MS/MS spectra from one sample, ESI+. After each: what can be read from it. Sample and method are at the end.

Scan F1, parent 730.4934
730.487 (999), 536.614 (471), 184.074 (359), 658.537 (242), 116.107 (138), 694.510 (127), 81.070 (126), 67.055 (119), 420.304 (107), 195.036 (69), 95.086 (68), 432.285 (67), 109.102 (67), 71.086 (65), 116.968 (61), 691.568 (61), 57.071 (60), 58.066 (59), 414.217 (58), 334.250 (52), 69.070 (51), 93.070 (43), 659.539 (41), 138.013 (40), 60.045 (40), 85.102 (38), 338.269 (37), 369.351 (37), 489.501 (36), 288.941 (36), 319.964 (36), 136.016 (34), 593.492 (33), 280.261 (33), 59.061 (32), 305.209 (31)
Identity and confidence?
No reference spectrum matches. No confident formula. Fragments with one fitting formula: 116.107 C6H14NO+, 81.070 C6H9+, 67.055 C5H7+. tR 16.2 min.

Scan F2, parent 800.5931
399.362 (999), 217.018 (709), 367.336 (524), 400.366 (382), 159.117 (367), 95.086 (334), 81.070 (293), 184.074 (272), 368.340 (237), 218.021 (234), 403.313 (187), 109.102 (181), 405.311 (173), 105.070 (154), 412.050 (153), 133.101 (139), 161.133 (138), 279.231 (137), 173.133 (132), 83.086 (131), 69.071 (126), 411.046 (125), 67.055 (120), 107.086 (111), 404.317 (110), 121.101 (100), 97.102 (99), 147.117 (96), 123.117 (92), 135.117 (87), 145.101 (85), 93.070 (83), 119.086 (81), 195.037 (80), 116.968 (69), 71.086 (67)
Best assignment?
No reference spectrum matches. No confident formula. Fragments with one fitting formula: 109.102 C8H13+, 95.086 C7H11+, 81.070 C6H9+. tR 18.0 min.

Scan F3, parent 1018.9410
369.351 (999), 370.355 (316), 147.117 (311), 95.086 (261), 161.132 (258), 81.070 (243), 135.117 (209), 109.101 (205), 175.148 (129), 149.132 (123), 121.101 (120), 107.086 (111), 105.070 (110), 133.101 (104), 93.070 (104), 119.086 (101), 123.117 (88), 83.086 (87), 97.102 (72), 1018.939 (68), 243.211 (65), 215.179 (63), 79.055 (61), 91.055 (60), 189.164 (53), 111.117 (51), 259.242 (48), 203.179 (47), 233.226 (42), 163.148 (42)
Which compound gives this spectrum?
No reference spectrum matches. No confident formula. Fragments with one fitting formula: 135.117 C10H15+, 95.086 C7H11+, 81.070 C6H9+. tR 19.1 min.

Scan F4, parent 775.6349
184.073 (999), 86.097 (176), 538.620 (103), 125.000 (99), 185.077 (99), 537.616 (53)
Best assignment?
Fragment formulas: 184.073 C5H15NO4P+, 125.000 C2H6O4P+, 86.097 C5H12N+. Probably SM 38:1;O3, C43H88N2O7P, as [M]+. tR 15.8 min.

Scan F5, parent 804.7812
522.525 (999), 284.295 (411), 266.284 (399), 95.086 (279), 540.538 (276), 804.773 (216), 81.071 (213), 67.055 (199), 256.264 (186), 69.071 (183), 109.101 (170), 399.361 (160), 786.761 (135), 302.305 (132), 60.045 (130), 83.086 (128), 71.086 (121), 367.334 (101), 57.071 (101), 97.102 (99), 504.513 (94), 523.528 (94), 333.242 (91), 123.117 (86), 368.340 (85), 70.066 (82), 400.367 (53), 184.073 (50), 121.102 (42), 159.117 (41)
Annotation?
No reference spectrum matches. No confident formula. Fragments with one fitting formula: 95.086 C7H11+, 81.071 C6H9+, 67.055 C5H7+. tR 18.0 min.

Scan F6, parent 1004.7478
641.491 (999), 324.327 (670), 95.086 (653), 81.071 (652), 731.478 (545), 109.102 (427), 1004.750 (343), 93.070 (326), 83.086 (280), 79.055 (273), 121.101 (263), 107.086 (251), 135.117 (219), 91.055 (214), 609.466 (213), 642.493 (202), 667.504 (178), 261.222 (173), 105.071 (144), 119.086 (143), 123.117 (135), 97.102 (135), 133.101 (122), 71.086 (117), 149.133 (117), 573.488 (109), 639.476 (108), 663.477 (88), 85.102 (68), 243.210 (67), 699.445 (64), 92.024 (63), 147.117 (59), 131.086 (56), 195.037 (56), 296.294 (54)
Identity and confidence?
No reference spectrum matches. No confident formula. Fragments with one fitting formula: 109.102 C8H13+, 95.086 C7H11+, 81.071 C6H9+. tR 17.0 min.

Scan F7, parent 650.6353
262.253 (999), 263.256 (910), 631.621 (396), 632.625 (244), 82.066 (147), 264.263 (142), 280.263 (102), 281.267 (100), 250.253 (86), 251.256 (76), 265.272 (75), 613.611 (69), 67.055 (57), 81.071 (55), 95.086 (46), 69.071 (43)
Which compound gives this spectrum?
Best ion formula, uncertain: C42H82NO3+. The selected precursor is its M+2 isotope peak. tR 16.7 min.

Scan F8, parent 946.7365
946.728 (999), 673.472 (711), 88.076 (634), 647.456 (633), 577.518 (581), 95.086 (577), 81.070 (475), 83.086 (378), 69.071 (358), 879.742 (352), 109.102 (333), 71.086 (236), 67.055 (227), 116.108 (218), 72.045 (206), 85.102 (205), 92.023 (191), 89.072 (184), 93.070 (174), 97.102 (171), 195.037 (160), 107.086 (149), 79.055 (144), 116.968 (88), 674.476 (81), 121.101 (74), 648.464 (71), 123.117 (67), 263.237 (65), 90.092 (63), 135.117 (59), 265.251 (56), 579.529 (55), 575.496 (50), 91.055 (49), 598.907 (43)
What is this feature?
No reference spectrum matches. No confident formula. Fragments with one fitting formula: 95.086 C7H11+, 88.076 C4H10NO+, 81.070 C6H9+. tR 18.5 min.

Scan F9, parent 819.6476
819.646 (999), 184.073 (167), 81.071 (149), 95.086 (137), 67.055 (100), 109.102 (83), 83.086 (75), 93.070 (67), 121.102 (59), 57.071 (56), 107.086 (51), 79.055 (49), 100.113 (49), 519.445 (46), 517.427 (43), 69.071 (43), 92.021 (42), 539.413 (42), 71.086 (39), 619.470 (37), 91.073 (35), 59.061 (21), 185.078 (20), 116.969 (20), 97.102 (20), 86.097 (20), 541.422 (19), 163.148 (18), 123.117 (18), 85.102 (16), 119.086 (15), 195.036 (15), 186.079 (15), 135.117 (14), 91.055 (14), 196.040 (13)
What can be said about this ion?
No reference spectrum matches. No confident formula. Fragments with one fitting formula: 95.086 C7H11+, 81.071 C6H9+, 67.055 C5H7+. tR 17.3 min.

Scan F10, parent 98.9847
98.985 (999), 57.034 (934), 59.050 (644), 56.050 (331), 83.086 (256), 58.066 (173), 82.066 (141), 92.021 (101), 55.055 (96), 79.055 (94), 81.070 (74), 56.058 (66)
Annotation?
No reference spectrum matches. No confident formula. tR 16.5 min.

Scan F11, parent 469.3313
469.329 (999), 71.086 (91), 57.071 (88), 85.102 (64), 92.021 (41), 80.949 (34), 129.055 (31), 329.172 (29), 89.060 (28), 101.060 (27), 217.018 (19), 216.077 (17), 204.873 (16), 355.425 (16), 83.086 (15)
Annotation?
Best ion formula, uncertain: C28H46NaO4+. tR 17.2 min.

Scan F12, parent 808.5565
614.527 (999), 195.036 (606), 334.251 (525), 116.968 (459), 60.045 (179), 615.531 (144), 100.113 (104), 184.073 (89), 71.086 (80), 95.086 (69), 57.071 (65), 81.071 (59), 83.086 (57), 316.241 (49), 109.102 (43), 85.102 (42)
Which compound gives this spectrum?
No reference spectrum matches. No confident formula. Fragments with one fitting formula: 100.113 C6H14N+, 95.086 C7H11+, 71.086 C5H11+. tR 16.6 min.

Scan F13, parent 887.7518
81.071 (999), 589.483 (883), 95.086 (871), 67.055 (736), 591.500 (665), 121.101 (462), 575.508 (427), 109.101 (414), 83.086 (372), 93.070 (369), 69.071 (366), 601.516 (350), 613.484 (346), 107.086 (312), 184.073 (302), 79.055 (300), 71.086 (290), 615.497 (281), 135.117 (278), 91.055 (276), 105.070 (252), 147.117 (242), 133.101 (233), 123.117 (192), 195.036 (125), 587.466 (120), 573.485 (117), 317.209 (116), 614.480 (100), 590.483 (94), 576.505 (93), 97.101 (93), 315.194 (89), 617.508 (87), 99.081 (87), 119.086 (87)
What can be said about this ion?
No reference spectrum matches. No confident formula. Fragments with one fitting formula: 95.086 C7H11+, 81.071 C6H9+, 67.055 C5H7+. tR 17.0 min.

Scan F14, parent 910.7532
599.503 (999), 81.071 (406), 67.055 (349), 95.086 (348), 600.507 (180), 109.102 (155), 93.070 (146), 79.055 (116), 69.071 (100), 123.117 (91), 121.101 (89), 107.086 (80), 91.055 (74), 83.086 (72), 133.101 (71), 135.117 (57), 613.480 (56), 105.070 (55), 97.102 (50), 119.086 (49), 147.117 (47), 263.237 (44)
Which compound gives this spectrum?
Main product ions: 81.071 C6H9+, 67.055 C5H7+. The ion is C57H100NO7+. tR 17.3 min.

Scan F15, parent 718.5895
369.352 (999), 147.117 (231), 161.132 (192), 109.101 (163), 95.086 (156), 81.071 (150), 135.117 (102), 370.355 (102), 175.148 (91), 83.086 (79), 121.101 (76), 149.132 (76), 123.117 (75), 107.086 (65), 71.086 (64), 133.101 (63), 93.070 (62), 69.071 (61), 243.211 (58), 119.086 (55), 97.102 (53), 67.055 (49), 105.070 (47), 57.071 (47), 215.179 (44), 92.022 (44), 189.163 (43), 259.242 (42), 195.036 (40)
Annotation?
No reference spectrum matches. No confident formula. Fragments with one fitting formula: 109.101 C8H13+, 95.086 C7H11+, 81.071 C6H9+. tR 17.4 min.

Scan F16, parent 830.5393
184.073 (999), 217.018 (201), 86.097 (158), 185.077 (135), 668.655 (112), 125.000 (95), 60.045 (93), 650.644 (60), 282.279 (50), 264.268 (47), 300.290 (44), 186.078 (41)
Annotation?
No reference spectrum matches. No confident formula. Fragments with one fitting formula: 86.097 C5H12N+, 60.045 C2H6NO+. tR 16.3 min.

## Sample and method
Species: Homo sapiens
Mass spectrometer: Q-Exactive MS
Study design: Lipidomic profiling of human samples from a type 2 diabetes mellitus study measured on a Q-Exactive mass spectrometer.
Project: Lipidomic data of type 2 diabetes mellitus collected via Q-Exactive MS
